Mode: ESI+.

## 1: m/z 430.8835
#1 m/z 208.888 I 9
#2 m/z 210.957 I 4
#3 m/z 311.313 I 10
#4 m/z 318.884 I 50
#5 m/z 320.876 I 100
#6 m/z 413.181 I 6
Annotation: Likely inorganic or metal-containing ion. This scan alone may not settle the call. tR 19.6 min.

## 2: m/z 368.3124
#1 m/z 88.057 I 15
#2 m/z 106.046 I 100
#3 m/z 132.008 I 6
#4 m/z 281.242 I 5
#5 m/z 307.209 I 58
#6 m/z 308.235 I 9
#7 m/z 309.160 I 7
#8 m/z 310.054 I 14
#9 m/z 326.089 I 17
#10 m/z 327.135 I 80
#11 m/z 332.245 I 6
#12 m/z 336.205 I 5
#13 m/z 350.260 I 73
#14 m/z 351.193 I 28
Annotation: Composition C22H42NO3+; not identified further. This scan alone may not settle the call. Much of the strong signal is not assigned to this ion. tR 19.6 min.

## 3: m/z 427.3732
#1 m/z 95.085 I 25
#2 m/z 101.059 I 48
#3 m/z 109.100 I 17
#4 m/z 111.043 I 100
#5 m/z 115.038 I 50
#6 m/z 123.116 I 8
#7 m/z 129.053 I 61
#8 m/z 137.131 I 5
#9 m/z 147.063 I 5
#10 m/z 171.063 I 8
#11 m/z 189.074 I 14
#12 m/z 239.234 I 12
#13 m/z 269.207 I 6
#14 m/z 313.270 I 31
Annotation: Likely formula C26H50O4 ([M+H]+, ion C26H51O4+). Likely class: Fatty Acyls. tR 19.6 min.
Peak assignments: 95.085 = C7H11+; 101.059 = C5H9O2+; 109.100 = C8H13+; 111.043 = C6H7O2+; 115.038 = C5H7O3+; 123.116 = C9H15+; 129.053 = C6H9O3+; 137.131 = C10H17+; 147.063 = C6H11O4+; 239.234 = C16H31O+; 269.207 = C16H29O3+; 313.270 = C19H37O3+
Chance of each structure for C26H50O4 [M+H]+: bis(8-methylnonyl) hexanedioate, CC(C)CCCCCCCOC(=O)CCCCC(=O)OCCCCCCCC(C)C: 21%; didecyl hexanedioate, CCCCCCCCCCOC(=O)CCCCC(=O)OCCCCCCCCCC: 8%; bis(5-methyl-2-propan-2-ylhexyl) hexanedioate, CC(C)CCC(COC(=O)CCCCC(=O)OCC(CCC(C)C)C(C)C)C(C)C: 3%; other: 68%

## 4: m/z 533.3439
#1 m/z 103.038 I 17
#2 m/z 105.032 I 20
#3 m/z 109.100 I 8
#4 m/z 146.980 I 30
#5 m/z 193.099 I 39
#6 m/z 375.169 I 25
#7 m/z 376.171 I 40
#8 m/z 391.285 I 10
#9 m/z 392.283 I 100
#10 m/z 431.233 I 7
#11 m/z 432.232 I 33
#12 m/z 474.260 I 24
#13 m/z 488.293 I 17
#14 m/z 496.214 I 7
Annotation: Small ions: 109.100 C8H13+, 103.038 C4H7O3+. tR 19.7 min.

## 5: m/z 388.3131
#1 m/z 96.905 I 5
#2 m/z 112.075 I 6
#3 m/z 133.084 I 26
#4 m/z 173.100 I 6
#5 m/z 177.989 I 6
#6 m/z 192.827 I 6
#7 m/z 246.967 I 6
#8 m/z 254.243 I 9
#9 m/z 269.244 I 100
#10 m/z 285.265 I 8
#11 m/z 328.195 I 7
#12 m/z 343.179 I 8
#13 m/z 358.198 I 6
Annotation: Small ions: 133.084 C6H13O3+. Often a marker: 133.084 (polyethylene glycol unit); isomers are possible. Tentative formulas, best first: C20H42N3O4+, score 0.09. tR 19.7 min.

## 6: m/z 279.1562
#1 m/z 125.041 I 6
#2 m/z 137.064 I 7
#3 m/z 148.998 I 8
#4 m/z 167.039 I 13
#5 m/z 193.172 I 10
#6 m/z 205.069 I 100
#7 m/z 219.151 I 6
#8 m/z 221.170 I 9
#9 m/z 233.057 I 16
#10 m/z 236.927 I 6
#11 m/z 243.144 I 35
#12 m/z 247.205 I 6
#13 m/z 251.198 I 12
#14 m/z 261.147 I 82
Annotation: Composition C16H23O4+; not identified further. This scan alone may not settle the call. Much of the strong signal is not assigned to this ion. tR 19.7 min.

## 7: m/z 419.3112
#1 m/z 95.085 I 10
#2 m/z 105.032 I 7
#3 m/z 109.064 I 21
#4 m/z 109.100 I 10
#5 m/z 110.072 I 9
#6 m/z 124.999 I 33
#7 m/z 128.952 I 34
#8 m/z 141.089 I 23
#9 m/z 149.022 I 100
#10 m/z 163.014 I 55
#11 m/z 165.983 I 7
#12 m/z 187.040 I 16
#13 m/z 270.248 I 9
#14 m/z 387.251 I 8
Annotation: Best ion formula, uncertain: C26H43O4+. This scan alone may not settle the call. tR 19.7 min.
Peak assignments: 95.085 = C7H11+; 105.032 = C7H5O+; 109.064 = C7H9O+; 109.100 = C8H13+; 141.089 = C8H13O2+; 149.022 = C8H5O3+

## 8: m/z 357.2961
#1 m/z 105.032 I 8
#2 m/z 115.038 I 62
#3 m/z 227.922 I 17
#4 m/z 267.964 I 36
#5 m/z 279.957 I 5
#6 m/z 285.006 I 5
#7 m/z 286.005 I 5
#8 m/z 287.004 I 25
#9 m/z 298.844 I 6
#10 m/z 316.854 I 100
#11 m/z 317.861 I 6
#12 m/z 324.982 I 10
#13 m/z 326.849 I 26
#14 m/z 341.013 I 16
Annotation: Best ion formula, uncertain: C21H41O4+. tR 19.9 min.

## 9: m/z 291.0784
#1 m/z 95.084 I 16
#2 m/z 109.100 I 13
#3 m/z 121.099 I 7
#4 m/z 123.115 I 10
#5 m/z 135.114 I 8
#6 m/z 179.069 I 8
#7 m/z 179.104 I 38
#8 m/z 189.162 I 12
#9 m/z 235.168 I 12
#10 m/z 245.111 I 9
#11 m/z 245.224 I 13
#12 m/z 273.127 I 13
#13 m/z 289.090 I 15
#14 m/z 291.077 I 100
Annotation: Small ions: 109.100 C8H13+, 95.084 C7H11+. tR 19.9 min.

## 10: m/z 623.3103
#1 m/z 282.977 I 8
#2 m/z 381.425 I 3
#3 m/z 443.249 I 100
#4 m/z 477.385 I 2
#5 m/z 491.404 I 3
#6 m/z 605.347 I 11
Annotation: Tentatively the lipid LPI 18:0 (C27H53O12P, [M+Na]+). This scan alone may not settle the call. tR 20.0 min.
Peak assignments: 443.249 = C21H41NaO6P+

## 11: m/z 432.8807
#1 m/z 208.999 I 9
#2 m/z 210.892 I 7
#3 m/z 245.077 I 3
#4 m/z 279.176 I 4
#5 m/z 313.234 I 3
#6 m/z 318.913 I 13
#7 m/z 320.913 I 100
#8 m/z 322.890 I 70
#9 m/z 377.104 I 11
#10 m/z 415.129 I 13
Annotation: Likely inorganic or metal-containing ion. tR 20.0 min.

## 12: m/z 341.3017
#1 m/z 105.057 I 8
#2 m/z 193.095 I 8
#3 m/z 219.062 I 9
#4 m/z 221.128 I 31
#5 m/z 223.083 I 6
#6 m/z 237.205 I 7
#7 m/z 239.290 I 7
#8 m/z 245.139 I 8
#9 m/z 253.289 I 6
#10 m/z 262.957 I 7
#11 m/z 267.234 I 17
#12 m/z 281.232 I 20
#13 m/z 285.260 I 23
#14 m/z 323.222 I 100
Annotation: Best ion formula, uncertain: C21H41O3+. This scan alone may not settle the call. Much of the strong signal is not assigned to this ion. tR 20.1 min.

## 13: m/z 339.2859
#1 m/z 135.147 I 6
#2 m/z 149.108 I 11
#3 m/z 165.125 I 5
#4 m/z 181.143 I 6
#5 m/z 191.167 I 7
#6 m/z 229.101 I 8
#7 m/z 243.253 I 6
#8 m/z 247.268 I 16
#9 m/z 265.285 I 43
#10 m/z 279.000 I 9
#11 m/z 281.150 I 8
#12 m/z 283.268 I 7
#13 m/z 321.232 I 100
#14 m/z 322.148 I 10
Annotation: Composition C21H39O3+; not identified further. This scan alone may not settle the call. Much of the strong signal is not assigned to this ion. tR 20.2 min.

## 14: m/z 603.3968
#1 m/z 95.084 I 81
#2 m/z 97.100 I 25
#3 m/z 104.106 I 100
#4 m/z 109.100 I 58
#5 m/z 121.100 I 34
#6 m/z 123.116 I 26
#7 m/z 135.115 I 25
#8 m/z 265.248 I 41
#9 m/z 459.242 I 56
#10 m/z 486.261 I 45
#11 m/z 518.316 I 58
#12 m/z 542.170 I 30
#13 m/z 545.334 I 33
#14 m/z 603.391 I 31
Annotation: Small ions: 123.116 C9H15+, 121.100 C9H13+, 109.100 C8H13+, 104.106 C5H14NO+, 97.100 C7H13+, 95.084 C7H11+. Often a marker: 104.106 (choline); isomers are possible. tR 20.3 min.

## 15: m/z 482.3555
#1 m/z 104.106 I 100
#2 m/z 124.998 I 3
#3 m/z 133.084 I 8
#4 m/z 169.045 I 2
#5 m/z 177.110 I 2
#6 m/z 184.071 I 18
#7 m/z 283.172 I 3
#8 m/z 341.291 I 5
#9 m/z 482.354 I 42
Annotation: Tentatively the lipid LPC O-16:0 (C24H52NO6P, [M+H]+). tR 20.4 min.
Peak assignments: 104.106 = C5H14NO+; 184.071 = C5H15NO4P+; 482.354 = C24H53NO6P+ precursor

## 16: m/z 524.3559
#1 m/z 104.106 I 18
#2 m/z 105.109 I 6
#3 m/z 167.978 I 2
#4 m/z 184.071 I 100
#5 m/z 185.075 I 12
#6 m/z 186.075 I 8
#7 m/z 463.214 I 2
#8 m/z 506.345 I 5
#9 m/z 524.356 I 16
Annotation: Best ion formula, uncertain: C26H53NO7P+. What was isolated is the M+2 isotope of that ion. tR 20.5 min.

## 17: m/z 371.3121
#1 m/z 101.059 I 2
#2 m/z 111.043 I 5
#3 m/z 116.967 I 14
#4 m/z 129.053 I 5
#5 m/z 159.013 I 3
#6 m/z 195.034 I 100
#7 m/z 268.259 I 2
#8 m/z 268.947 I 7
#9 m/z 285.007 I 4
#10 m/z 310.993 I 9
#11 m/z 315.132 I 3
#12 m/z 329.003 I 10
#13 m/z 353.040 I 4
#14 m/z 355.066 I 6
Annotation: Small ions: 129.053 C6H9O3+, 111.043 C6H7O2+. tR 20.5 min.

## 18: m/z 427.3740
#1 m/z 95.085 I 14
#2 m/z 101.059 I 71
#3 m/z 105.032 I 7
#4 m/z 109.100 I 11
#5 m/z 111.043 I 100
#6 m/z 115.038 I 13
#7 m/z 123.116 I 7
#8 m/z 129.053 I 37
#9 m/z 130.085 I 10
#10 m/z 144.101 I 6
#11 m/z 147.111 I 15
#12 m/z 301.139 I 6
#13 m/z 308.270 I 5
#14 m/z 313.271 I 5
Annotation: Likely formula C26H50O4 ([M+H]+, ion C26H51O4+). Likely class: Fatty Acyls. tR 20.6 min.
Peak assignments: 95.085 = C7H11+; 101.059 = C5H9O2+; 105.032 = C7H5O+; 109.100 = C8H13+; 111.043 = C6H7O2+; 115.038 = C5H7O3+; 123.116 = C9H15+; 129.053 = C6H9O3+; 313.271 = C19H37O3+
Chance of each structure for C26H50O4 [M+H]+: bis(8-methylnonyl) hexanedioate, CC(C)CCCCCCCOC(=O)CCCCC(=O)OCCCCCCCC(C)C: 21%; didecyl hexanedioate, CCCCCCCCCCOC(=O)CCCCC(=O)OCCCCCCCCCC: 8%; bis(5-methyl-2-propan-2-ylhexyl) hexanedioate, CC(C)CCC(COC(=O)CCCCC(=O)OCC(CCC(C)C)C(C)C)C(C)C: 3%; other: 68%

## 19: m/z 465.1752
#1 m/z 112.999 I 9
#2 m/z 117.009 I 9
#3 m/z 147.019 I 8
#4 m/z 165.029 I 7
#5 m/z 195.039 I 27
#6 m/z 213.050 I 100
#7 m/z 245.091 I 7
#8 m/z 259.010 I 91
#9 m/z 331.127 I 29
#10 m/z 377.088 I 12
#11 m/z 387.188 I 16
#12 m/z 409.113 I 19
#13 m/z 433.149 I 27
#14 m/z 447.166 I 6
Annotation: Best ion formula, uncertain: C20H35O8P2+. tR 20.6 min.
Peak assignments: 112.999 = CH6O4P+; 147.019 = C5H8O3P+; 165.029 = C5H10O4P+; 195.039 = C6H12O5P+; 245.091 = C11H18O4P+; 259.010 = C6H13O7P2+; 377.088 = C15H23O7P2+ loss of C5H12O; 409.113 = C16H27O8P2+ loss of C4H8; 433.149 = C19H31O7P2+ loss of CH4O; 447.166 = C20H33O7P2+ loss of H2O

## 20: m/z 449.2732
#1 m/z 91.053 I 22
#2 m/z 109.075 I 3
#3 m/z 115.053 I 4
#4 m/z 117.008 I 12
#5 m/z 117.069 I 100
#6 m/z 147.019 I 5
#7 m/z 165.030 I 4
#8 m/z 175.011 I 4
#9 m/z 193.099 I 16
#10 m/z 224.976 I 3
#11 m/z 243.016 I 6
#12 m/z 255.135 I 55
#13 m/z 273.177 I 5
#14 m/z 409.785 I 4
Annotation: Small ions: 117.069 C9H9+, 91.053 C7H7+. Often a marker: 91.053 (benzyl or tropylium); isomers are possible. tR 20.7 min.

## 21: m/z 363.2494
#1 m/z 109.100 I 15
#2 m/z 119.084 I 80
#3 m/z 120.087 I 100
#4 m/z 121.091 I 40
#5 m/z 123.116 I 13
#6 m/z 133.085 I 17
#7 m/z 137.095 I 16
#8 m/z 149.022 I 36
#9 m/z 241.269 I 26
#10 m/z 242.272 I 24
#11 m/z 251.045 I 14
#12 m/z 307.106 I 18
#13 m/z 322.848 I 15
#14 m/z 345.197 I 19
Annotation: Best ion formula, uncertain: C22H35O4+. The call may need more than this one scan. tR 20.8 min.

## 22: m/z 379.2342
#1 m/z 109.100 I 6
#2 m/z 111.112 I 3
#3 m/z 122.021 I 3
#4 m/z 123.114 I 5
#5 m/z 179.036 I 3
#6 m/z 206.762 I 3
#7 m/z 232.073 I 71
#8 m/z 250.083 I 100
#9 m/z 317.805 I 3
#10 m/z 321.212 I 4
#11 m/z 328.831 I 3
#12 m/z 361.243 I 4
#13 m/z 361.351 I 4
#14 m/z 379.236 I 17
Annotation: Likely Octocrylene, CCCCC(CC)COC(=O)C(C#N)=C(c1ccccc1)c1ccccc1 (C24H27NO2, [M+NH4]+). Likely class: Benzene and substituted derivatives. This scan alone may not settle the call. tR 20.9 min.
Peak assignments: 109.100 = C8H13+; 250.083 = C16H12NO2+; 379.236 = C24H31N2O2+ precursor
Chance of each structure for C24H27NO2 [M+NH4]+: Octocrylene, CCCCC(CC)COC(=O)C(C#N)=C(c1ccccc1)c1ccccc1: 88%; other: 12%

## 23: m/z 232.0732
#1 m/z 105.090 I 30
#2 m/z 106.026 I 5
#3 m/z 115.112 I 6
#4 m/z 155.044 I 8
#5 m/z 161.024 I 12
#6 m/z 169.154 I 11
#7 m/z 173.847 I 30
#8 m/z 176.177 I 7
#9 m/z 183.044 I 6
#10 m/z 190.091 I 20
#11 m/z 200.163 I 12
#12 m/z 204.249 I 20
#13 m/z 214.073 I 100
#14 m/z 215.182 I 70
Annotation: Composition C16H10NO+; not identified further. This scan alone may not settle the call. Much of the strong signal is not assigned to this ion. tR 20.9 min.

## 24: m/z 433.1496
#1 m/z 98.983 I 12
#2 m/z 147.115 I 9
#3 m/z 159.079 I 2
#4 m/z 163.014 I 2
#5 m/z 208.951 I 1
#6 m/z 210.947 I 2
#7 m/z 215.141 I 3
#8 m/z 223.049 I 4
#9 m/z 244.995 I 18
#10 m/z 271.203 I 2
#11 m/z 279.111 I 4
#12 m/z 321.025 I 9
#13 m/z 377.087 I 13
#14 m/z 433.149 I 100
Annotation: Precursor loses C4H8 to 377.087. Small ions: 147.115 C11H15+. Tentative formulas, best first: C24H27NaO4P+, score 0.10. tR 20.9 min.

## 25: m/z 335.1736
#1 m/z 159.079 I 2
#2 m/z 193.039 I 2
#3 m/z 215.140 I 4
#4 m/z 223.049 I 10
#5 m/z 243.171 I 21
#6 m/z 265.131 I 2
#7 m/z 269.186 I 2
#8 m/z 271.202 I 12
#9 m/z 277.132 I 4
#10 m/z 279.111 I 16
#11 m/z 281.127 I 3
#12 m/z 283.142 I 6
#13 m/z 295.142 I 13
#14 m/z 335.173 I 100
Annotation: Precursor loses C4H8 to 279.111. Tentative formulas, best first: C19H28O3P+, score 0.11. tR 21.1 min.

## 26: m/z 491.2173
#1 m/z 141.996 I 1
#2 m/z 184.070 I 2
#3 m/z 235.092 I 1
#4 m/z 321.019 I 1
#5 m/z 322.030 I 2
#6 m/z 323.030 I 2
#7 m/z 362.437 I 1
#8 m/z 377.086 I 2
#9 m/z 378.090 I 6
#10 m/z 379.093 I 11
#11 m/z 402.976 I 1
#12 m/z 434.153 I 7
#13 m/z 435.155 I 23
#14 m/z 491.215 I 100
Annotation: Precursor loses C4H8 to 435.155. Tentative formulas, best first: C33H31O4+, score 0.44. tR 21.2 min.

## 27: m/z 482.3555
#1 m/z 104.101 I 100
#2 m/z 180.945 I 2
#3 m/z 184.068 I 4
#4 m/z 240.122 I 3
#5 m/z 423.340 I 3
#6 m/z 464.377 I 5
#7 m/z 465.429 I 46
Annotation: Best ion formula, uncertain: C24H53NO6P+. Much of the strong signal is not assigned to this ion. tR 21.5 min.

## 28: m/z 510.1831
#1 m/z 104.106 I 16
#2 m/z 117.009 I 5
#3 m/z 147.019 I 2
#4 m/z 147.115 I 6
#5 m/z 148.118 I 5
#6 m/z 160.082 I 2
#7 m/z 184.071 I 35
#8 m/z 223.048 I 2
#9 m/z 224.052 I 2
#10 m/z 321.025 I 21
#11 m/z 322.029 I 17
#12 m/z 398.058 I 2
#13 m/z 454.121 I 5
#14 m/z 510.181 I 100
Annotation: Precursor loses C4H8 to 454.121. Small ions: 147.115 C11H15+, 104.106 C5H14NO+. Often a marker: 104.106 (choline); isomers are possible. tR 21.6 min.

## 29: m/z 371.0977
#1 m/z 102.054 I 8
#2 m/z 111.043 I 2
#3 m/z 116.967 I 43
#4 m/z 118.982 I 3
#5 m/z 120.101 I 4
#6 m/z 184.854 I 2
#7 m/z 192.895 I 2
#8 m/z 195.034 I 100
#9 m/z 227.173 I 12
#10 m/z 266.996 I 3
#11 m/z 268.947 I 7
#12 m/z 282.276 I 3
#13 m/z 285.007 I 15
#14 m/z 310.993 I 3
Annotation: Likely siloxane background ion. This scan alone may not settle the call. tR 21.6 min.

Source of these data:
Species: Homo sapiens
Instrument: LTQ Orbitrap Velos
Strain: Calu-3
Material: cultured lung cells, lipid extract
Treatment: pandemic H1N1 influenza virus (Cal04)
Method: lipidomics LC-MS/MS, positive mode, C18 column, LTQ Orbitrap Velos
Time: 24 h
Extract: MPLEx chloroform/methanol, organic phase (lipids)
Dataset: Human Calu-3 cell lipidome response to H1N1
Tags: omics, lipidomics, H7N9
Repository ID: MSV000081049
